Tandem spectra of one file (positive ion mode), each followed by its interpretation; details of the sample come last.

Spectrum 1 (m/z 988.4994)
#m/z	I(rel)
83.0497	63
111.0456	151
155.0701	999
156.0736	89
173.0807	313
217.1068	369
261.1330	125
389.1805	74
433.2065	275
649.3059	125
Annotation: C44H78NO23+; most likely C44H74O23 as [M+NH4]+. No structure assigned. It comes off at 4.8 min.
Fragment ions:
83.0497 C5H7O+
217.1068 C10H17O5+
261.1330 C12H21O6+
389.1805 C18H29O9+
433.2065 C20H33O10+
649.3059 C30H49O15+

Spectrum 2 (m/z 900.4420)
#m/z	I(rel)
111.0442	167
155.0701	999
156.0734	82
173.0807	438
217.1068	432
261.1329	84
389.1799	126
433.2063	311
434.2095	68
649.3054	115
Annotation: C40H70NO21+; most likely C40H66O21 as [M+NH4]+. No structure assigned. It comes off at 4.7 min.
Fragment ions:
111.0442 C6H7O2+
217.1068 C10H17O5+
261.1329 C12H21O6+
389.1799 C18H29O9+
433.2063 C20H33O10+
649.3054 C30H49O15+

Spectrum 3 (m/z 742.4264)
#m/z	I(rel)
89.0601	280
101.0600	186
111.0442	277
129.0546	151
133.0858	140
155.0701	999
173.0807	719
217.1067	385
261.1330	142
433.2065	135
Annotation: Low-mass fragments fit 101.0600 C5H9O2+, 89.0601 C4H9O2+. Commonly read as 89.0601 (polyethylene glycol unit), though other structures fit. Formula: undetermined. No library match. It comes off at 4.8 min.

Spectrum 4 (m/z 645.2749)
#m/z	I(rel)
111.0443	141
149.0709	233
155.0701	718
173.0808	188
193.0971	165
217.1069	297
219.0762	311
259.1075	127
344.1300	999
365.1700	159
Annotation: Formula: undetermined. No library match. It comes off at 4.8 min.

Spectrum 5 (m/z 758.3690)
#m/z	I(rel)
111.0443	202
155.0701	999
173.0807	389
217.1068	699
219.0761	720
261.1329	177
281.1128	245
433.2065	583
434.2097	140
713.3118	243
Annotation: Neutral losses: C2H7N to 713.3118. Formula: undetermined. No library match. It comes off at 4.8 min.

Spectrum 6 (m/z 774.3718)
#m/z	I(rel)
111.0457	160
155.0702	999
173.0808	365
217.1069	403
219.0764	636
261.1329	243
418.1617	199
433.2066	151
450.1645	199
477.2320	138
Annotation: Formula: undetermined. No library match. It comes off at 4.9 min.

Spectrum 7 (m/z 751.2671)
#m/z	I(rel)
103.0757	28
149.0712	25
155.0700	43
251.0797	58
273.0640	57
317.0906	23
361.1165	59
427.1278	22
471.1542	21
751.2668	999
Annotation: Low-mass fragments fit 103.0757 C5H11O2+. Formula: undetermined. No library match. It comes off at 4.8 min.

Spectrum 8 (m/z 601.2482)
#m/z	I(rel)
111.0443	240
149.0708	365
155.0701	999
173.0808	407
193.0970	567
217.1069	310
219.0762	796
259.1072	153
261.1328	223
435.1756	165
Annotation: Formula: undetermined. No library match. It comes off at 4.8 min.

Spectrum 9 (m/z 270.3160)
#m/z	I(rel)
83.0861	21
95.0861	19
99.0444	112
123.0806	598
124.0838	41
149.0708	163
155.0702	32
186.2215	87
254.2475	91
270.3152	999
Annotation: Tentative composition C18H40N+. It comes off at 4.8 min.

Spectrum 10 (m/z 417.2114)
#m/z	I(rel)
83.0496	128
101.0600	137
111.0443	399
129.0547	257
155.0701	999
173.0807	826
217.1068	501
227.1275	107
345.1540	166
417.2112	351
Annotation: C20H33O9+; most likely C20H32O9 as [M+H]+. No structure assigned. It comes off at 4.8 min.
Possible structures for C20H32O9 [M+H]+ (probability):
O=C1CCCCC(=O)OCCOCCOC(=O)CCCCC(=O)OCCCCO1 (in silico), p=0.12
CC1CCOC(=O)CCCCC(=O)OCCOCCOC(=O)CCCCC(=O)O1 (in silico), p=0.03
something else, p=0.85
Fragment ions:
83.0496 C5H7O+
101.0600 C5H9O2+
111.0443 C6H7O2+
129.0547 C6H9O3+
217.1068 C10H17O5+
227.1275 C12H19O4+
345.1540 C16H25O8+
417.2112 C20H33O9+ (precursor)

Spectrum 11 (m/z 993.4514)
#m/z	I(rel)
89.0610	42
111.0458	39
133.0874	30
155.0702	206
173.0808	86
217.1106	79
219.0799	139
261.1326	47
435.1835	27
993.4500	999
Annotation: C44H74NaO23+; most likely C44H74O23 as [M+Na]+. No structure assigned. Another ion of the same compound would help confirm this. It comes off at 4.8 min.
Fragment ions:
219.0799 C16H11O+
993.4500 C44H74NaO23+ (precursor)

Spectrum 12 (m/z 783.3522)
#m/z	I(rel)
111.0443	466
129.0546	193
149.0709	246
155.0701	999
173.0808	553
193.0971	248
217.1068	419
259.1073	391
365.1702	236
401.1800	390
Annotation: Formula: undetermined. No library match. It comes off at 4.8 min.

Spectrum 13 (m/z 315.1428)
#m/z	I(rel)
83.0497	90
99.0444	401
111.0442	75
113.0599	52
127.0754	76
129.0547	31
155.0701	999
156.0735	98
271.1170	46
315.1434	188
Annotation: Formula candidates: C15H23O7+ (score 0.51, explains 86%). Top candidate: [M+H]+ of C15H22O7. Under C15H23O7+: peaks explained: 271.1170 C13H19O6+, 127.0754 C7H11O2+, 113.0599 C6H9O2+, 111.0442 C6H7O2+, 99.0444 C5H7O2+, 83.0497 C5H7O+. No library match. It comes off at 4.8 min.

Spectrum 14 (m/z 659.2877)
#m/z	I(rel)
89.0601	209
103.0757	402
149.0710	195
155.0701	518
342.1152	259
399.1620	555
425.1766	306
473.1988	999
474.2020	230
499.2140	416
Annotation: Tentative composition C29H48NaO15+. It comes off at 4.7 min.
Fragment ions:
89.0601 C4H9O2+
103.0757 C5H11O2+
399.1620 C17H28NaO9+
425.1766 C19H30NaO9+
473.1988 C20H34NaO11+
499.2140 C22H36NaO11+

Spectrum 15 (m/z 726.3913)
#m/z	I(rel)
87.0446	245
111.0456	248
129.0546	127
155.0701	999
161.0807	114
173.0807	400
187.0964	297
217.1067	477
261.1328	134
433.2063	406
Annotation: Low-mass fragments fit 87.0446 C4H7O2+. Formula: undetermined. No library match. It comes off at 4.7 min.

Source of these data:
Sample origin: Homo sapiens
Acquired on: Q Exactive
Preparation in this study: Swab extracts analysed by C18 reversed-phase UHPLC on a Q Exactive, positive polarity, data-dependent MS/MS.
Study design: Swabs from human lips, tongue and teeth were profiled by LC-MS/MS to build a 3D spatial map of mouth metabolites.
Material: mouth swab
Method: C18 RP-UHPLC, Q Exactive, positive mode
Title: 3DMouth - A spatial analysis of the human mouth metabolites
